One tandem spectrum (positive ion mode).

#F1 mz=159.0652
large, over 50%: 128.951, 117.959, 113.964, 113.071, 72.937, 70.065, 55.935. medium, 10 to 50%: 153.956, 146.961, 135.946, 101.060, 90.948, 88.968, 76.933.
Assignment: Likely inorganic or metal-containing ion. A better scan would help confirm this. Confidence 0.78. tR 25 s.

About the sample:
Source: Mus musculus
Instrument: Q Exactive
Study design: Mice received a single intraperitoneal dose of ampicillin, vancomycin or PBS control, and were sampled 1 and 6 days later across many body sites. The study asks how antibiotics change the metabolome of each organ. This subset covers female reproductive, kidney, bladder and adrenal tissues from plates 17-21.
Sex: female
Method: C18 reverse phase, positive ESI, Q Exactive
Extract: methanol-water (1:1)
Material: uterus
Data set: ABX 3D Mouse Plates 17-21
Keywords: Antibiotics, mouse models
Accession: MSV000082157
